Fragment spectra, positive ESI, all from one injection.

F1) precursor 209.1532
149.0595, 100 / 105.0337, 49 [C7H5O+] / 191.1063, 26 /
109.0650, 23 [C7H9O+] / 99.0443, 22 [C5H7O2+] / 163.1115, 22 [C11H15O+] /
153.0907, 21 [C9H13O2+] / 145.1010, 20 [C11H13+] / 133.1010, 17 [C10H13+] /
93.0702, 16 [C7H9+] / 95.0495, 15 [C6H7O+] / 151.1115, 14 [C10H15O+] /
109.1013, 14 [C8H13+] / 107.0857, 13 [C8H11+] / 83.0496, 12 [C5H7O+] /
105.0701, 11 [C8H9+] / 119.0856, 11 [C9H11+] / 111.0442, 11 [C6H7O2+] /
99.0807, 11 [C6H11O+] / 123.0805, 10 / 121.1011, 9 [C9H13+] /
111.0806, 9 [C7H11O+]
Call: Likely formula C13H20O2 ([M+H]+, ion C13H21O2+). RT 184 s.
Ranked candidates for C13H20O2 [M+H]+: CC(=O)C=CC12OC1(C)CCCC2(C)C, p=12%; CC1=CC(=O)CC(C)(C)C1C=CC(C)O, p=6%; other, p=82%

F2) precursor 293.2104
197.0119, 100 / 99.0444, 82 [C5H7O2+] / 153.0908, 82 [C9H13O2+] /
267.0536, 66 / 211.1324, 58 [C12H19O3+] / 127.1118, 58 [C8H15O+] /
135.0803, 51 [C9H11O+] / 95.0859, 46 [C7H11+] / 107.0858, 46 [C8H11+] /
125.0961, 43 / 93.0703, 42 [C7H9+] / 193.1223, 40 [C12H17O2+] /
123.0805, 39 / 215.0225, 38 / 155.1065, 38 [C9H15O2+] /
109.0650, 38 [C7H9O+] / 119.0856, 37 [C9H11+] / 151.0389, 35 [C8H7O3+] /
147.1168, 34 [C11H15+] / 109.1014, 32 [C8H13+] / 133.1011, 31 [C10H13+] /
237.0906, 29
Call: Likely formula C18H28O3 ([M+H]+, ion C18H29O3+). RT 180 s.

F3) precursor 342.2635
342.2633, 100 [precursor] / 123.1168, 25 [C9H15+] / 181.0492, 25 /
140.1432, 15 [C9H18N+] / 81.0704, 11 [C6H9+] / 84.0813, 6 [C5H10N+] /
95.0859, 5 [C7H11+] / 107.0494, 5 [C7H7O+] / 137.0595, 4 [C8H9O2+] /
166.0623, 4 [C9H10O3+•] / 109.0650, 4 [C7H9O+] / 99.0444, 4 [C5H7O2+] /
107.0857, 4 [C8H11+] / 131.0491, 3 [C9H7O+] / 75.0446, 3 [C3H7O2+] /
125.0961, 3 / 133.0283, 3 [C8H5O2+] / 325.1413, 3 /
163.0753, 3 [C10H11O2+] / 124.1202, 3 / 165.0544, 3 [C9H9O3+] /
93.0702, 3 [C7H9+]
Call: Ion formula probably C19H36NO4+. RT 199 s.

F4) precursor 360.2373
95.0859, 100 [C7H11+] / 125.0961, 60 / 76.0399, 59 [C2H6NO2+] /
324.2164, 58 [C18H30NO4+] / 107.0858, 52 [C8H11+] / 83.0861, 48 [C6H11+] /
279.1944, 42 / 249.1843, 38 [C16H25O2+] / 111.0807, 37 [C7H11O+] /
93.0703, 37 [C7H9+] / 109.1014, 36 [C8H13+] / 143.1065, 35 [C8H15O2+] /
167.0701, 34 [C9H11O3+] / 99.0443, 32 [C5H7O2+] / 81.0705, 31 [C6H9+] /
113.0962, 31 [C7H13O+] / 133.1012, 31 [C10H13+] / 123.0805, 31 /
109.0650, 31 [C7H9O+] / 119.0856, 29 [C9H11+] / 147.1169, 29 [C11H15+] /
107.0493, 29 [C7H7O+]
Call: Likely formula C18H33NO6 ([M+H]+, ion C18H34NO6+). RT 200 s.

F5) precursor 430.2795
99.0444, 100 [C5H7O2+] / 165.0908, 78 [C10H13O2+] / 183.1014, 74 [C10H15O3+] /
349.2007, 71 [C20H29O5+] / 109.0651, 65 [C7H9O+] / 125.0961, 64 /
123.0805, 54 / 93.0702, 37 [C7H9+] / 107.0858, 37 [C8H11+] /
95.0858, 37 [C7H11+] / 227.1273, 35 [C12H19O4+] / 367.2117, 35 [C20H31O6+] /
81.0704, 34 [C6H9+] / 95.0495, 32 [C6H7O+] / 153.0907, 31 [C9H13O2+] /
127.0753, 30 [C7H11O2+] / 119.0857, 28 [C9H11+] / 89.0601, 27 [C4H9O2+] /
189.1143, 27 [C12H15NO+•] / 137.0960, 27 [C9H13O+] / 125.0599, 26 [C7H9O2+] /
97.1015, 26 [C7H13+]
Call: Ion formula C22H40NO7+; adduct and structure open. This scan alone may not settle the call. RT 202 s.

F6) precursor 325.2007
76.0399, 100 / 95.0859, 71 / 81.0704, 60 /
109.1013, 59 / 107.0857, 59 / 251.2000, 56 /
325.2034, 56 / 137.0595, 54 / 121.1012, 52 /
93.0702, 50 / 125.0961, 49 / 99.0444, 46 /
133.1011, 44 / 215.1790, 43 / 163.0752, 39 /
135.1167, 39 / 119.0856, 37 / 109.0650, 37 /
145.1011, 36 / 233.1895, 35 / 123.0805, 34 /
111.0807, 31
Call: Losses from the precursor: C2H2O3 to 251.2000. Small ions: 145.1011 C11H13+, 135.1167 C10H15+, 133.1011 C10H13+, 121.1012 C9H13+, 119.0856 C9H11+, 111.0807 C7H11O+, 109.1013 C8H13+, 109.0650 C7H9O+, 107.0857 C8H11+, 99.0444 C5H7O2+, 95.0859 C7H11+, 93.0702 C7H9+, 81.0704 C6H9+, 76.0399 C2H6NO2+. RT 192 s.

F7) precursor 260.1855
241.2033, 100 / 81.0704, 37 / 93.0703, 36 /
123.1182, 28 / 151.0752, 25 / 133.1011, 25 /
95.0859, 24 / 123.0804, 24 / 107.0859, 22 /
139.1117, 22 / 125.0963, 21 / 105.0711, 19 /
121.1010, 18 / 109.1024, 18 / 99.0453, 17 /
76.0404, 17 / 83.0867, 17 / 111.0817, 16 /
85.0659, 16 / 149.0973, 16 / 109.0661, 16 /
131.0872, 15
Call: Ion formula probably C13H26NO4+. This scan alone may not settle the call. RT 194 s.

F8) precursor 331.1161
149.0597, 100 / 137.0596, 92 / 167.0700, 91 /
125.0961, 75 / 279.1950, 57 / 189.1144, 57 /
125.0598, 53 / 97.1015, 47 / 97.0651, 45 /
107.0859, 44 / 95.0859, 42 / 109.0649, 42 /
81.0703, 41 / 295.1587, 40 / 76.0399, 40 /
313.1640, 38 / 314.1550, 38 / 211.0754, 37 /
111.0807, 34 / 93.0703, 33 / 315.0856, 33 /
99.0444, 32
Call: Small ions: 125.0598 C7H9O2+, 111.0807 C7H11O+, 109.0649 C7H9O+, 107.0859 C8H11+, 99.0444 C5H7O2+, 97.1015 C7H13+, 97.0651 C6H9O+, 95.0859 C7H11+, 93.0703 C7H9+, 81.0703 C6H9+, 76.0399 C2H6NO2+. RT 201 s.

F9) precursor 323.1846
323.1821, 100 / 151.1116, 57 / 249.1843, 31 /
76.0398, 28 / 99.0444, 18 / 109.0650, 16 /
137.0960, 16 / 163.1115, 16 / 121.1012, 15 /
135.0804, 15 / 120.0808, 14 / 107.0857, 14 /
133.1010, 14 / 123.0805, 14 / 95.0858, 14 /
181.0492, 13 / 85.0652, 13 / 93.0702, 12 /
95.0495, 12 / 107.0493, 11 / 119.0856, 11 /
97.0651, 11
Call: Losses from the precursor: C2H2O3 to 249.1843. Small ions: 163.1115 C11H15O+, 151.1116 C10H15O+, 137.0960 C9H13O+, 135.0804 C9H11O+, 133.1010 C10H13+, 121.1012 C9H13+, 120.0808 C8H10N+, 119.0856 C9H11+, 109.0650 C7H9O+, 107.0857 C8H11+, 107.0493 C7H7O+, 99.0444 C5H7O2+, 97.0651 C6H9O+, 95.0858 C7H11+, 95.0495 C6H7O+, 93.0702 C7H9+, 85.0652 C5H9O+, 76.0398 C2H6NO2+. RT 195 s.

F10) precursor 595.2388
151.0388, 100 [C8H7O3+] / 265.1429, 20 [C15H21O4+] / 169.0493, 14 [C8H9O4+] /
152.0421, 9 / 313.0910, 8 [C14H17O8+] / 295.0806, 6 [C14H15O7+] /
111.0443, 5 [C6H7O2+] / 193.0858, 4 [C11H13O3+] / 247.1322, 4 [C15H19O3+] /
266.1465, 4 / 125.0598, 3 / 149.0230, 3 /
139.0389, 3 / 81.0340, 3 / 193.0497, 2 /
89.0601, 2 / 217.1252, 2
Call: Ion formula probably C29H39O13+. RT 182 s.

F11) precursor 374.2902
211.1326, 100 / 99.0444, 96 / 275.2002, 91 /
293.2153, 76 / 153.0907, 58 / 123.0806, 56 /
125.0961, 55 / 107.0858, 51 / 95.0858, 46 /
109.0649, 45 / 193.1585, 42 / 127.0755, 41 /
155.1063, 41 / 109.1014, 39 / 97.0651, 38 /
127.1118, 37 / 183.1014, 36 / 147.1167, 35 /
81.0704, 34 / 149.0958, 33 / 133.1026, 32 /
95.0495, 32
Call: Candidate ion formulas, none certain: C20H40NO5+ 0.69. Under C20H40NO5+: main product ions: 275.2002 C18H27O2+, 193.1585 C13H21O+, 183.1014 C10H15O3+, 155.1063 C9H15O2+, 153.0907 C9H13O2+, 149.0958 C10H13O+, 147.1167 C11H15+, 127.1118 C8H15O+, 127.0755 C7H11O2+, 109.1014 C8H13+, 109.0649 C7H9O+, 107.0858 C8H11+, 99.0444 C5H7O2+, 97.0651 C6H9O+, 95.0858 C7H11+, 95.0495 C6H7O+, 81.0704 C6H9+. RT 183 s.

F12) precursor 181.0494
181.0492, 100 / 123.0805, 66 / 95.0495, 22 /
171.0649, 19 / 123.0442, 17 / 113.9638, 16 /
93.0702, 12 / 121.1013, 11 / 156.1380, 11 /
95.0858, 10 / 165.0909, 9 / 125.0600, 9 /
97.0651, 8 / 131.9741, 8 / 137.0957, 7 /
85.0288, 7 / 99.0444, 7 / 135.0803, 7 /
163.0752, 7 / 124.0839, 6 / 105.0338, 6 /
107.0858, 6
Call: Ion formula C9H9O4+; adduct and structure open. Possibly formed in the source. RT 195 s.

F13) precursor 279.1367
279.1372, 100 [precursor] / 237.0907, 42 [C16H13O2+] / 225.0907, 38 [C15H13O2+] /
211.0750, 31 [C14H11O2+] / 223.0751, 28 [C15H11O2+] / 261.1269, 19 [C19H17O+] /
251.1061, 16 [C17H15O2+] / 199.0752, 15 [C13H11O2+] / 238.0951, 11 /
107.0494, 11 [C7H7O+] / 131.0491, 8 [C9H7O+] / 81.0704, 8 [C6H9+] /
226.0941, 8 / 267.0878, 6 / 132.0574, 6 [C9H8O+•] /
197.0594, 6 [C13H9O2+] / 219.0811, 6 [C16H11O+] / 109.0650, 6 [C7H9O+] /
212.0785, 5 / 133.0650, 5 [C9H9O+] / 93.0703, 5 [C7H9+] /
135.0804, 5 [C9H11O+]
Call: Likely formula C19H18O2 ([M+H]+, ion C19H19O2+). RT 180 s.
Ranked candidates for C19H18O2 [M+H]+: Oc1ccc2cc1-c1cc(ccc1O)CCC=CC=CC2, p=21%; Oc1ccc2cc1Oc1ccc(cc1)CCC=CC=CC2, p=8%; other, p=71%

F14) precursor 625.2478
181.0493, 100 [C9H9O4+] / 265.1429, 13 [C15H21O4+] / 182.0527, 11 /
199.0598, 7 [C9H11O5+] / 343.1017, 4 [C15H19O9+] / 325.0913, 4 [C15H17O8+] /
155.0701, 4 / 140.0466, 3 / 266.1464, 3 /
193.0858, 3 / 247.1325, 2
Call: [M+H]+ of C30H40O14; a weak lead is COc1cc(C(=O)OCC2OC(OC3CC4(C)COC(C)(C3)C4(O)C=CC(C)=CC(=O)O)C(O)C(O)C2O)cc(OC)c1O or something close to it. Likely class: Tannins. RT 179 s.
Ranked candidates for C30H40O14 [M+H]+: COc1cc(C(=O)OCC2OC(OC3CC4(C)COC(C)(C3)C4(O)C=CC(C)=CC(=O)O)C(O)C(O)C2O)cc(OC)c1O, p=64%; other, p=36%

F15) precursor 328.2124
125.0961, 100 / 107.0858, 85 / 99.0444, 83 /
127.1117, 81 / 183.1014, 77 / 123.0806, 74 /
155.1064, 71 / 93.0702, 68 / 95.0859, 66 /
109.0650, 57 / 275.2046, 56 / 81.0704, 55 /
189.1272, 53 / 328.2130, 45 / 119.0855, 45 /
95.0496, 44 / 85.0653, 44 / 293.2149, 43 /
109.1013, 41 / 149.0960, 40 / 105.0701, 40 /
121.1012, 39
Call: Small ions: 155.1064 C9H15O2+, 149.0960 C10H13O+, 127.1117 C8H15O+, 121.1012 C9H13+, 119.0855 C9H11+, 109.1013 C8H13+, 109.0650 C7H9O+, 107.0858 C8H11+, 105.0701 C8H9+, 99.0444 C5H7O2+, 95.0859 C7H11+, 95.0496 C6H7O+, 93.0702 C7H9+, 85.0653 C5H9O+, 81.0704 C6H9+. Candidate ion formulas, none certain: C17H30NO5+ 0.34. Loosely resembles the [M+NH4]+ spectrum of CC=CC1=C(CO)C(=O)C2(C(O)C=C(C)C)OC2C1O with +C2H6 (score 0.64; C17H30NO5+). RT 186 s.

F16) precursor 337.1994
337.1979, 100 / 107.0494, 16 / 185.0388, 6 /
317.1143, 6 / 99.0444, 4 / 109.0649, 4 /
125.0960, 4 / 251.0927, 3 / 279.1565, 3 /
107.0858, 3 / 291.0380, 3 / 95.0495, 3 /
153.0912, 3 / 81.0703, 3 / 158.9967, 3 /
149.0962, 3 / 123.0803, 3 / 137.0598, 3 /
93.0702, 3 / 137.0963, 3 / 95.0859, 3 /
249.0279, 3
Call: Small ions: 149.0962 C10H13O+, 137.0963 C9H13O+, 109.0649 C7H9O+, 107.0858 C8H11+, 107.0494 C7H7O+, 99.0444 C5H7O2+, 95.0859 C7H11+, 95.0495 C6H7O+, 93.0702 C7H9+, 81.0703 C6H9+. RT 199 s.

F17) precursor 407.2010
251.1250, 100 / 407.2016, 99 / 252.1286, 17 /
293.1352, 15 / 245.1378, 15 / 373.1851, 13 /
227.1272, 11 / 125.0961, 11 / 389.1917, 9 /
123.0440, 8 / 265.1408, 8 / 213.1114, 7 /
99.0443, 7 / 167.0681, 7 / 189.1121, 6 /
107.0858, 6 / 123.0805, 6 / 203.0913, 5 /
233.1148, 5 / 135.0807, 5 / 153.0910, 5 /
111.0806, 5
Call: Small ions: 123.0440 C7H7O2+, 107.0858 C8H11+, 99.0443 C5H7O2+. RT 200 s.

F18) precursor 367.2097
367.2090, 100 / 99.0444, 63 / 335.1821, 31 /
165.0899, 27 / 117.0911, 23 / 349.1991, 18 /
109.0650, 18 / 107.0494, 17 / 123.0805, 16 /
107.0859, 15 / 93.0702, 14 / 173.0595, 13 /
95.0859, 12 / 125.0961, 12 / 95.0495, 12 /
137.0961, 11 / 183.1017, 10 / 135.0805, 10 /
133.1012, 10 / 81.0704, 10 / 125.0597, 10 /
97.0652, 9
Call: Losses from the precursor: H2O to 349.1991. Small ions: 137.0961 C9H13O+, 135.0805 C9H11O+, 133.1012 C10H13+, 125.0597 C7H9O2+, 117.0911 C6H13O2+, 109.0650 C7H9O+, 107.0859 C8H11+, 107.0494 C7H7O+, 99.0444 C5H7O2+, 97.0652 C6H9O+, 95.0859 C7H11+, 95.0495 C6H7O+, 93.0702 C7H9+, 81.0704 C6H9+. RT 196 s.

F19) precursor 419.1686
330.1092, 100 [C18H18O6+•] / 315.0855, 61 [C17H15O6+] / 167.0701, 51 [C9H11O3+] /
331.1129, 27 / 205.0856, 26 [C12H13O3+] / 217.0856, 25 [C13H13O3+] /
173.0595, 17 [C11H9O2+] / 383.1481, 16 [C22H23O6+] / 316.0892, 14 /
247.0961, 14 [C14H15O4+] / 107.0493, 9 [C7H7O+] / 343.1168, 9 [C19H19O6+] /
351.1219, 9 [C21H19O5+] / 159.0803, 7 [C11H11O+] / 168.0733, 6 /
187.0752, 6 [C12H11O2+] / 291.1005, 6 / 145.0647, 5 [C10H9O+] /
323.1268, 5 [C20H19O4+] / 269.0805, 5 [C16H13O4+] / 181.0493, 5 [C9H9O4+] /
384.1522, 5
Call: [M+H]+ of C22H26O8; probably syringaresinol, COc1cc(C2OCC3C(c4cc(OC)c(O)c(OC)c4)OCC23)cc(OC)c1O or a near isomer. RT 199 s.
Ranked candidates for C22H26O8 [M+H]+: syringaresinol, COc1cc(C2OCC3C(c4cc(OC)c(O)c(OC)c4)OCC23)cc(OC)c1O, p=33%; other, p=67%

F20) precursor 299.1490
265.1430, 100 / 223.1326, 64 [C13H19O3+] / 283.1530, 47 /
99.0444, 44 [C5H7O2+] / 299.1473, 40 [precursor] / 247.1326, 39 /
125.0962, 33 / 76.0399, 31 / 111.0443, 30 [C6H7O2+] /
205.1221, 30 [C13H17O2+] / 107.0494, 26 [C7H7O+] / 107.0857, 24 [C8H11+] /
109.1014, 24 [C8H13+] / 133.1010, 24 [C10H13+] / 81.0704, 23 [C6H9+] /
97.1015, 22 [C7H13+] / 95.0859, 22 [C7H11+] / 137.0960, 20 [C9H13O+] /
93.0703, 20 [C7H9+] / 101.0600, 19 [C5H9O2+] / 189.1143, 18 /
183.1015, 18 [C10H15O3+]
Call: Ion formula probably C15H23O6+. Another ion of the same compound would help confirm this. RT 184 s.

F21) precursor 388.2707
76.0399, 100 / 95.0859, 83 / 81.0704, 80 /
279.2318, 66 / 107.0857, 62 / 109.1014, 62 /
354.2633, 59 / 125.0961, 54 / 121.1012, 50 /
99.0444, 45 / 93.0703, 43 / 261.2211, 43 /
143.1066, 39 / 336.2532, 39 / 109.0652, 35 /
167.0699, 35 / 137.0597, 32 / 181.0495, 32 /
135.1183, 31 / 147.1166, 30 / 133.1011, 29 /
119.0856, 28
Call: Small ions: 147.1166 C11H15+, 143.1066 C8H15O2+, 133.1011 C10H13+, 121.1012 C9H13+, 119.0856 C9H11+, 109.1014 C8H13+, 109.0652 C7H9O+, 107.0857 C8H11+, 99.0444 C5H7O2+, 95.0859 C7H11+, 93.0703 C7H9+, 81.0704 C6H9+, 76.0399 C2H6NO2+. RT 201 s.

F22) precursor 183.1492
156.1381, 100 [C9H18NO+] / 137.1323, 41 / 100.0760, 34 [C5H10NO+] /
95.0859, 24 [C7H11+] / 81.0704, 22 [C6H9+] / 125.0598, 20 /
113.9639, 19 / 153.0544, 18 / 123.0805, 18 /
123.0442, 17 / 95.0495, 17 [C6H7O+] / 165.0908, 16 /
85.0652, 15 [C5H9O+] / 109.1014, 14 [C8H13+] / 183.1502, 12 [precursor] /
99.0443, 12 / 93.0703, 11 [C7H9+] / 157.1416, 11 /
109.0650, 11 [C7H9O+] / 107.0857, 10 [C8H11+] / 97.0652, 10 [C6H9O+] /
137.0960, 10 [C9H13O+]
Call: Likely formula C10H18N2O ([M+H]+, ion C10H19N2O+). This scan alone may not settle the call. RT 182 s.

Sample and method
Sample origin: Homo sapiens
Instrument: Q Exactive
Study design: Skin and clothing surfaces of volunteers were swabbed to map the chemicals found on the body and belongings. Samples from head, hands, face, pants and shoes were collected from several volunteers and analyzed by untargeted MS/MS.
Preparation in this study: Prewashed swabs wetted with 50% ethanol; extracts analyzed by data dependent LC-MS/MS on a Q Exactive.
Extract: 50% ethanol swab
Material: skin and surface swab
Title: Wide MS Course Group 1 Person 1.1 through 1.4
